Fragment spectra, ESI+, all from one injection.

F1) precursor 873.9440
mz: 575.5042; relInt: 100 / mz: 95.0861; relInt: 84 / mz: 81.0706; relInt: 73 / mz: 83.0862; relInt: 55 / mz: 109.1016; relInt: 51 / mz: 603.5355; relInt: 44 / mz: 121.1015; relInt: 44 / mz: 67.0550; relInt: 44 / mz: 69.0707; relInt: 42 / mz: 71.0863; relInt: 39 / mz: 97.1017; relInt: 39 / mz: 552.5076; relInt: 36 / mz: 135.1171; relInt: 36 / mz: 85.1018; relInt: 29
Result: Small ions: 109.1016 C8H13+, 97.1017 C7H13+, 95.0861 C7H11+, 85.1018 C6H13+, 83.0862 C6H11+, 81.0706 C6H9+, 71.0863 C5H11+, 69.0707 C5H9+, 67.0550 C5H7+. The spectrum may be mixed. Elutes at 1226 s. Collision energy 27.5.

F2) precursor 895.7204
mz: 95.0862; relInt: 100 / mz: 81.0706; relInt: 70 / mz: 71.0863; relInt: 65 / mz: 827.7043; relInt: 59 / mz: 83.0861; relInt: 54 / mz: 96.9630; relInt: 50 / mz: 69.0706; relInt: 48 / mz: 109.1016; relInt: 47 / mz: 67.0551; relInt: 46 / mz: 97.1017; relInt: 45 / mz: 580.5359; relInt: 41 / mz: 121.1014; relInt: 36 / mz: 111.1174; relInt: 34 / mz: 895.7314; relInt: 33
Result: Small ions: 111.1174 C8H15+, 109.1016 C8H13+, 97.1017 C7H13+, 95.0862 C7H11+, 83.0861 C6H11+, 81.0706 C6H9+, 71.0863 C5H11+, 69.0706 C5H9+, 67.0551 C5H7+. Elutes at 1227 s. Collision energy 27.5.

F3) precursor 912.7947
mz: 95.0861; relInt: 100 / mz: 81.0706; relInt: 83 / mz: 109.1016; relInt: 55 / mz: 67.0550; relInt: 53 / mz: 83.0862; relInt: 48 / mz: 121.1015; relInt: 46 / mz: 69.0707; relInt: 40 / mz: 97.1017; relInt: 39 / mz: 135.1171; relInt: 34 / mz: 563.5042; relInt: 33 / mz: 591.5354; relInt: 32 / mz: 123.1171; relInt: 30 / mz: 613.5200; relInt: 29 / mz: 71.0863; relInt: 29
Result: Best ion formula, uncertain: C58H104NO6+. Elutes at 1230 s. Collision energy 27.5.

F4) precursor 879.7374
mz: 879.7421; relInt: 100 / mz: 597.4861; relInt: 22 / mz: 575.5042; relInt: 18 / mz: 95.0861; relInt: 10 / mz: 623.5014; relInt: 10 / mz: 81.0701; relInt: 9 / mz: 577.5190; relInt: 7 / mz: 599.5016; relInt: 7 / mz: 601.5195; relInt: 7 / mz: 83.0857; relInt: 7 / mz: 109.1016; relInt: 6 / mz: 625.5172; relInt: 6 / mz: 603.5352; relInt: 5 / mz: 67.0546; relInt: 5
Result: Likely formula C55H100O6 ([M+Na]+, ion C55H100NaO6+). Class: Glycerolipids. Elutes at 1232 s. Collision energy 27.5.
Assigned peaks: 67.0546: C5H7+ | 81.0701: C6H9+ | 83.0857: C6H11+ | 95.0861: C7H11+ | 109.1016: C8H13+ | 577.5190: C35H70NaO4+ | 597.4861: C37H66NaO4+ | 599.5016: C37H68NaO4+ | 601.5195: C37H70NaO4+ | 625.5172: C39H70NaO4+ | 879.7421: precursor

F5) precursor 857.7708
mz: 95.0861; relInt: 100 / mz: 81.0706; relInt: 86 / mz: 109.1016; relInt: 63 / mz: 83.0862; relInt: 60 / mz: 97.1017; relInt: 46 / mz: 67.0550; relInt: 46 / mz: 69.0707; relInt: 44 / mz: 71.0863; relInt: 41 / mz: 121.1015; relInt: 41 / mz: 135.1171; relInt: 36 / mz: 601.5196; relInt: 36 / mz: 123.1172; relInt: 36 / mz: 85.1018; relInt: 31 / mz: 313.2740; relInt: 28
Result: Small ions: 109.1016 C8H13+, 97.1017 C7H13+, 95.0861 C7H11+, 85.1018 C6H13+, 83.0862 C6H11+, 81.0706 C6H9+, 71.0863 C5H11+, 69.0707 C5H9+, 67.0550 C5H7+. Elutes at 1233 s. Collision energy 27.5.

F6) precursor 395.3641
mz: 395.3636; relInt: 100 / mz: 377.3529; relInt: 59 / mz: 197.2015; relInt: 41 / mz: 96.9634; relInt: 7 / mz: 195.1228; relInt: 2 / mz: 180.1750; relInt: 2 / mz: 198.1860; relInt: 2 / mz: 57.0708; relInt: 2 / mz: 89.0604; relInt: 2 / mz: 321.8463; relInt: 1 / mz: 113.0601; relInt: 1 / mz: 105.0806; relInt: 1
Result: Best ion formula, uncertain: C24H47N2O2+. Elutes at 1233 s. Collision energy 27.5.

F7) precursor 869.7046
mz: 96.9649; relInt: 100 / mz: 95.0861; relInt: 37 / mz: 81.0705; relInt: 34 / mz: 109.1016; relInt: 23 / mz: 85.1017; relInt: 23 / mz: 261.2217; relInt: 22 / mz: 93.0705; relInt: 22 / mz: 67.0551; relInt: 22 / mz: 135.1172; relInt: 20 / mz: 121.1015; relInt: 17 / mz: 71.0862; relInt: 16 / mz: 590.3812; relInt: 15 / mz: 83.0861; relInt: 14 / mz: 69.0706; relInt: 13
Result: Small ions: 109.1016 C8H13+, 95.0861 C7H11+, 93.0705 C7H9+, 85.1017 C6H13+, 83.0861 C6H11+, 81.0705 C6H9+, 71.0862 C5H11+, 69.0706 C5H9+. Elutes at 1234 s. Collision energy 27.5.

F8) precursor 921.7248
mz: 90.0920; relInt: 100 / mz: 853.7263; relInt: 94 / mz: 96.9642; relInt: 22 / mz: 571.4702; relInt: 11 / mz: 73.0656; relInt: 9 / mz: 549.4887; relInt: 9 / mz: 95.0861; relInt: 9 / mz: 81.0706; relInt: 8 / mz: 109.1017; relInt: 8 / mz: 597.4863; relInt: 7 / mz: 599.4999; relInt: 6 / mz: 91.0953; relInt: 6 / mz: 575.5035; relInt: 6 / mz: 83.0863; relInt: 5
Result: Small ions: 109.1017 C8H13+, 95.0861 C7H11+, 90.0920 C4H12NO+, 81.0706 C6H9+, 73.0656 C4H9O+. Elutes at 1235 s. Collision energy 27.5.

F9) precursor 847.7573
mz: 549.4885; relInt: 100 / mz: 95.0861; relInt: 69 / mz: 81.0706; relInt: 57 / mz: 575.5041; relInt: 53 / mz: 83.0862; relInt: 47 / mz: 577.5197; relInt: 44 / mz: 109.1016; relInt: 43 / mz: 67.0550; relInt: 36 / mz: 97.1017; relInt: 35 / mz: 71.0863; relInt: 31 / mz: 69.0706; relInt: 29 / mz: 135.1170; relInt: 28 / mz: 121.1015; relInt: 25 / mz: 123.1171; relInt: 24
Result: Best ion formula, uncertain: C53H100NO6+. Elutes at 1235 s. Collision energy 27.5.

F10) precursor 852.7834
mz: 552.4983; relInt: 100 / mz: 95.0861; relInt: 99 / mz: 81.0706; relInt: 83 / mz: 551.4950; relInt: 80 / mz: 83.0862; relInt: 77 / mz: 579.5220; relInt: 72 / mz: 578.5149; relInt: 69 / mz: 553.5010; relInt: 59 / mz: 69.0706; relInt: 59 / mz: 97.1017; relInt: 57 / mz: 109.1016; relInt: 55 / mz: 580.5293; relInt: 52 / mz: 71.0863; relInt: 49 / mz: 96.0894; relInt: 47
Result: Small ions: 109.1016 C8H13+, 97.1017 C7H13+, 95.0861 C7H11+, 83.0862 C6H11+, 81.0706 C6H9+, 71.0863 C5H11+, 69.0706 C5H9+. Elutes at 1237 s. Collision energy 27.5.

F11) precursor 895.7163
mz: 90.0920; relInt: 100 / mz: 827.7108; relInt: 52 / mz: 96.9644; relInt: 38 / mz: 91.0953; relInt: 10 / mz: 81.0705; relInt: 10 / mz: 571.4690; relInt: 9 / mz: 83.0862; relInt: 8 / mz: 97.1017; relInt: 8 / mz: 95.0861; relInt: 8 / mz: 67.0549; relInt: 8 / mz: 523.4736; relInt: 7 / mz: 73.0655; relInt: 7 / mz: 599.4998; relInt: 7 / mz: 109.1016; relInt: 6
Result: Best ion formula, uncertain: C55H100KO6+. This ion alone may not settle the call. Much of the strong signal is not assigned to this ion. Elutes at 1238 s. Collision energy 27.5.

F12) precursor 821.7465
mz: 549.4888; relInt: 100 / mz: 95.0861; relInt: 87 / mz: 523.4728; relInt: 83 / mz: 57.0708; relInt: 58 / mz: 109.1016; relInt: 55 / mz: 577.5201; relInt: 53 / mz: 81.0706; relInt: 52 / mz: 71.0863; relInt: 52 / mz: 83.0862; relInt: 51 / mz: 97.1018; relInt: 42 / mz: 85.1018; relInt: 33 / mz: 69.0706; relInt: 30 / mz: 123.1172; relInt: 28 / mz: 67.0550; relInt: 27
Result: Best ion formula, uncertain: C51H98NO6+. Elutes at 1241 s. Collision energy 27.5.

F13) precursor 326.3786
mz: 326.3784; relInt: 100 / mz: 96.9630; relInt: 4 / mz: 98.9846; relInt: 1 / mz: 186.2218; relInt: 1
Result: Best ion formula, uncertain: C22H48N+. Elutes at 1241 s. Collision energy 27.5.

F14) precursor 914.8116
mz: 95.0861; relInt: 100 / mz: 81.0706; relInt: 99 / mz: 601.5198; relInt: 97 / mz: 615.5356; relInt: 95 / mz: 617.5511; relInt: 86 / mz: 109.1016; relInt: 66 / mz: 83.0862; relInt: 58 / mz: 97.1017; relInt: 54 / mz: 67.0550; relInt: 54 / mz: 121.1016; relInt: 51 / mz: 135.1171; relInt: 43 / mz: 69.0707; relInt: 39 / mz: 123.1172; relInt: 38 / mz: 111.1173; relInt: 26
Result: Best ion formula, uncertain: C58H106NO6+. Elutes at 1243 s. Collision energy 27.5.

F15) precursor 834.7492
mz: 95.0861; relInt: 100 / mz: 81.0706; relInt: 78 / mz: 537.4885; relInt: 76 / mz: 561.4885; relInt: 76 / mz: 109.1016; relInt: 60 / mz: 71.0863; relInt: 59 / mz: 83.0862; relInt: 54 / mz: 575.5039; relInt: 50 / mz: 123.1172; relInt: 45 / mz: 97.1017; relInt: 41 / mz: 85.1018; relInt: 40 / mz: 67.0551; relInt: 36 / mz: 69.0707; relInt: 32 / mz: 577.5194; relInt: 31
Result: Small ions: 109.1016 C8H13+, 97.1017 C7H13+, 95.0861 C7H11+, 85.1018 C6H13+, 83.0862 C6H11+, 81.0706 C6H9+, 71.0863 C5H11+, 69.0707 C5H9+, 67.0551 C5H7+. Elutes at 1243 s. Collision energy 27.5.

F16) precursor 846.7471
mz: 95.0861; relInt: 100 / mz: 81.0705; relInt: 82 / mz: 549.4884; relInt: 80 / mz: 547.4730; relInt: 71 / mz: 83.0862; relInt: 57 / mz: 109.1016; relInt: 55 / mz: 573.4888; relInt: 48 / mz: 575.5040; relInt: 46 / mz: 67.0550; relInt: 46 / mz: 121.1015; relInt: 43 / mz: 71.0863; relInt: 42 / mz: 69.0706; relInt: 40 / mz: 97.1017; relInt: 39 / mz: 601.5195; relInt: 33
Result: Small ions: 109.1016 C8H13+, 97.1017 C7H13+, 95.0861 C7H11+, 83.0862 C6H11+, 81.0705 C6H9+, 71.0863 C5H11+, 69.0706 C5H9+, 67.0550 C5H7+. Elutes at 1245 s. Collision energy 27.5.

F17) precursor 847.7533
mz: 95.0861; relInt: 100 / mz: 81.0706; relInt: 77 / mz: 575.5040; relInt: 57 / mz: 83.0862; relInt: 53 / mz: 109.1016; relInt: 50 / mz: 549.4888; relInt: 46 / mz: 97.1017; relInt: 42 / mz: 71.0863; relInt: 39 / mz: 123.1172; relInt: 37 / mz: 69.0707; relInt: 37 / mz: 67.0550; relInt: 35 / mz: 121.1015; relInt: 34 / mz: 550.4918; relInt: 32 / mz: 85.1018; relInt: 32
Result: Small ions: 109.1016 C8H13+, 97.1017 C7H13+, 95.0861 C7H11+, 85.1018 C6H13+, 83.0862 C6H11+, 81.0706 C6H9+, 71.0863 C5H11+, 69.0707 C5H9+, 67.0550 C5H7+. Elutes at 1246 s. Collision energy 27.5.

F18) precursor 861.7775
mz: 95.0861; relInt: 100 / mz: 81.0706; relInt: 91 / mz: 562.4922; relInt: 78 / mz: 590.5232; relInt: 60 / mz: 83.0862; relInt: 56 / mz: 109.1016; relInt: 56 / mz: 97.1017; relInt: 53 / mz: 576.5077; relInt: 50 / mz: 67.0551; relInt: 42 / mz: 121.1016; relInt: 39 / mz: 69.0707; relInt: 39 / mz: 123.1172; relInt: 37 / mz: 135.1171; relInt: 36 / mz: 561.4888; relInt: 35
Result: Best ion formula, uncertain: C54H102NO6+. Elutes at 1249 s. Collision energy 27.5.

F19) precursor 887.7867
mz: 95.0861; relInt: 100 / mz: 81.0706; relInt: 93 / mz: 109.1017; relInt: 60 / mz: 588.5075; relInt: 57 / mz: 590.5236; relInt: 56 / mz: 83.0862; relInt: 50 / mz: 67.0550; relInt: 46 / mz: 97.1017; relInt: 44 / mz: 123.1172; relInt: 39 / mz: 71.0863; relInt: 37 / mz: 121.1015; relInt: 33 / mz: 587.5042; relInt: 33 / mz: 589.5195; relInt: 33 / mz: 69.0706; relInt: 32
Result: Best ion formula, uncertain: C56H104NO6+. Elutes at 1249 s. Collision energy 27.5.

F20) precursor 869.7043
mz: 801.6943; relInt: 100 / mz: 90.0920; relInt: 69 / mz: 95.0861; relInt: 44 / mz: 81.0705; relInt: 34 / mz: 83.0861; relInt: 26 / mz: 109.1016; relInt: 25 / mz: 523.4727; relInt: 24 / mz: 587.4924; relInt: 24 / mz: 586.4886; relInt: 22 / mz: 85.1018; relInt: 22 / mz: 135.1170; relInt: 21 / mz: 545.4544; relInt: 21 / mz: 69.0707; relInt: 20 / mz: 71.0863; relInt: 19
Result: Small ions: 109.1016 C8H13+, 95.0861 C7H11+, 90.0920 C4H12NO+, 85.1018 C6H13+, 83.0861 C6H11+, 81.0705 C6H9+, 71.0863 C5H11+, 69.0707 C5H9+. Elutes at 1249 s. Collision energy 27.5.

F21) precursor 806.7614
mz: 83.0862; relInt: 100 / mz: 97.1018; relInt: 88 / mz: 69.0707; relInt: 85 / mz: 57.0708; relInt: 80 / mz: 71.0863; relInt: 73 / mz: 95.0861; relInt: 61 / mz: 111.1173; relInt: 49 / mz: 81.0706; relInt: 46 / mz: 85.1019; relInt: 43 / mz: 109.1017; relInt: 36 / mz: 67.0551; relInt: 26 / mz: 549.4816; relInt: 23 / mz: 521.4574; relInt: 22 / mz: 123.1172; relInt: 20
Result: Likely formula C51H96O5 ([M+NH4]+, ion C51H100NO5+). Elutes at 1251 s. Collision energy 27.5.
Assigned peaks: 57.0708: C4H9+ | 67.0551: C5H7+ | 69.0707: C5H9+ | 71.0863: C5H11+ | 81.0706: C6H9+ | 83.0862: C6H11+ | 85.1019: C6H13+ | 95.0861: C7H11+ | 97.1018: C7H13+ | 109.1017: C8H13+ | 111.1173: C8H15+ | 521.4574: C33H61O4+

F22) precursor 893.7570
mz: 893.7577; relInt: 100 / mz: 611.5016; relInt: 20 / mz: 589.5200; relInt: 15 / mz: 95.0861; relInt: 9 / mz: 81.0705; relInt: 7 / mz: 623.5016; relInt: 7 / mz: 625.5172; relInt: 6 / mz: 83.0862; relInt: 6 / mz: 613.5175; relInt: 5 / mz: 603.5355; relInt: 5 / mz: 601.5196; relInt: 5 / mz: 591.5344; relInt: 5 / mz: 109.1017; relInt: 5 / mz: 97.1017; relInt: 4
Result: Likely formula C56H102O6 ([M+Na]+, ion C56H102NaO6+). Class: Glycerolipids. Elutes at 1252 s. Collision energy 27.5.
Assigned peaks: 81.0705: C6H9+ | 83.0862: C6H11+ | 95.0861: C7H11+ | 97.1017: C7H13+ | 109.1017: C8H13+ | 591.5344: C36H72NaO4+ | 611.5016: C38H68NaO4+ | 613.5175: C38H70NaO4+ | 623.5016: C39H68NaO4+ | 625.5172: C39H70NaO4+ | 893.7577: precursor

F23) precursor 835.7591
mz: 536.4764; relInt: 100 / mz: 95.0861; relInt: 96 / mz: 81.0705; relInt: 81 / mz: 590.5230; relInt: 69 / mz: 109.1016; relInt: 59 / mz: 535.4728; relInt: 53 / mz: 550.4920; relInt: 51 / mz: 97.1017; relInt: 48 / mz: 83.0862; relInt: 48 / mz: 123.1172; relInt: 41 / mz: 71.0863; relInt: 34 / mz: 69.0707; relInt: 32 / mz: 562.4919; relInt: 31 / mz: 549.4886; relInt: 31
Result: The ion is C52H100NO6+. Class: Glycerolipids. What was isolated is the M+1 isotope of that ion. Elutes at 1254 s. Collision energy 27.5.

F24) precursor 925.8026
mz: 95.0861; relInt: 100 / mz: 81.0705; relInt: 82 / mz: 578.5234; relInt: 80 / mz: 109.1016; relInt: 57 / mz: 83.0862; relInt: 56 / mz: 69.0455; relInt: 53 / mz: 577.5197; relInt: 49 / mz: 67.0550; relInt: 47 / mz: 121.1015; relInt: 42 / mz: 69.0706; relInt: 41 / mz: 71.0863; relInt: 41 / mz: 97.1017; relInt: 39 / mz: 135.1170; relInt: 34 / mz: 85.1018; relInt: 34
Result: Best ion formula, uncertain: C59H106NO6+. Elutes at 1256 s. Collision energy 27.5.

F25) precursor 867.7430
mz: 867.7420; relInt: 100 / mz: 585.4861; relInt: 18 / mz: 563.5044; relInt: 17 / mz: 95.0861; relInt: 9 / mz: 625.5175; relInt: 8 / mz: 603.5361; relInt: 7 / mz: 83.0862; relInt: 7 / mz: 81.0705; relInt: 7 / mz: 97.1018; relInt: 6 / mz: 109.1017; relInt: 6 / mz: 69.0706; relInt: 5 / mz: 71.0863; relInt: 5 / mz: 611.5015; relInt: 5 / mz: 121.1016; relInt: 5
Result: Best ion formula, uncertain: C54H100NaO6+. Elutes at 1256 s. Collision energy 27.5.
Assigned peaks: 69.0706: C5H9+ | 71.0863: C5H11+ | 81.0705: C6H9+ | 83.0862: C6H11+ | 95.0861: C7H11+ | 97.1018: C7H13+ | 109.1017: C8H13+ | 585.4861: C36H66NaO4+ | 611.5015: C38H68NaO4+ | 625.5175: C39H70NaO4+ | 867.7420: precursor

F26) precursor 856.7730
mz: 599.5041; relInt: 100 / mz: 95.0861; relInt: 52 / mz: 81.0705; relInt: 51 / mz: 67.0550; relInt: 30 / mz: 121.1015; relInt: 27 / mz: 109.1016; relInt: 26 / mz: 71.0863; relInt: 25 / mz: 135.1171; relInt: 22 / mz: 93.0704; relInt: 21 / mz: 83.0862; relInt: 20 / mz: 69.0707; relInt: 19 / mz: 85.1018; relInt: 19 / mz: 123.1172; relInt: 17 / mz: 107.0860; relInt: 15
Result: Small ions: 109.1016 C8H13+, 107.0860 C8H11+, 95.0861 C7H11+, 93.0704 C7H9+, 85.1018 C6H13+, 83.0862 C6H11+, 81.0705 C6H9+, 71.0863 C5H11+, 69.0707 C5H9+, 67.0550 C5H7+. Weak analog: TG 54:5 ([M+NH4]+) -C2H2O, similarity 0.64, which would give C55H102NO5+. Elutes at 1259 s. Collision energy 27.5.

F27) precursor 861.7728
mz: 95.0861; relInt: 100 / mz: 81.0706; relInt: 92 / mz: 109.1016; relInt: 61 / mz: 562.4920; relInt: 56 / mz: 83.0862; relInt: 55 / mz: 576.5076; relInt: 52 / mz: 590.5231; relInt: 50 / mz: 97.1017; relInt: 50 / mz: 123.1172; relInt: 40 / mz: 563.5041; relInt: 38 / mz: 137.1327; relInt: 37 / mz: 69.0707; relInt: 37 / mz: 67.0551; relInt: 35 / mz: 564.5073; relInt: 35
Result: Best ion formula, uncertain: C54H102NO6+. Elutes at 1259 s. Collision energy 27.5.

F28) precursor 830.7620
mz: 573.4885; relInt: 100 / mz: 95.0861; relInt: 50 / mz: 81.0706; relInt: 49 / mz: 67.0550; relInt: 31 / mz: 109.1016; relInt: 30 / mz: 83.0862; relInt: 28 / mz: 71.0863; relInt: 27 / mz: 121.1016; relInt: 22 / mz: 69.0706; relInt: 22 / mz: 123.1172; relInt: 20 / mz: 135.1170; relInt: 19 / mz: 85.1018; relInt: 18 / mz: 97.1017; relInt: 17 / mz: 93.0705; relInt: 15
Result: Best ion formula, uncertain: C53H100NO5+. Elutes at 1260 s. Collision energy 27.5.
Assigned peaks: 67.0550: C5H7+ | 69.0706: C5H9+ | 71.0863: C5H11+ | 81.0706: C6H9+ | 83.0862: C6H11+ | 85.1018: C6H13+ | 93.0705: C7H9+ | 95.0861: C7H11+ | 97.1017: C7H13+ | 109.1016: C8H13+ | 573.4885: C37H65O4+

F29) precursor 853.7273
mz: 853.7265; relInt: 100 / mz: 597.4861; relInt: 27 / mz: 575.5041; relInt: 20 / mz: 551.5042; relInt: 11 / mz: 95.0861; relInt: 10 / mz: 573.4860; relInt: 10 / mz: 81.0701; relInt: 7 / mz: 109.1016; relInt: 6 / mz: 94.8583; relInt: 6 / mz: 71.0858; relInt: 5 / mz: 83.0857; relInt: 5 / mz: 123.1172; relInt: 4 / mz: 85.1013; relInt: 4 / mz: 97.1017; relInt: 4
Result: Best ion formula, uncertain: C53H98NaO6+. Elutes at 1260 s. Collision energy 27.5.
Assigned peaks: 71.0858: C5H11+ | 81.0701: C6H9+ | 83.0857: C6H11+ | 85.1013: C6H13+ | 95.0861: C7H11+ | 97.1017: C7H13+ | 109.1016: C8H13+ | 573.4860: C35H66NaO4+ | 597.4861: C37H66NaO4+ | 853.7265: precursor

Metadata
Sample origin: Homo sapiens
Mass spectrometer: Thermo Q Exactive Orbitrap
Clinical group: healthy
Extract: hexane phase (neutral lipids)
Material: adipose tissue
Run details: chromatography: Reversed phase; Thermo Accucore C18 (150 x 2.1mm,2.6um); extraction phase: HEX; sample source: Abdominal WAT
Dataset: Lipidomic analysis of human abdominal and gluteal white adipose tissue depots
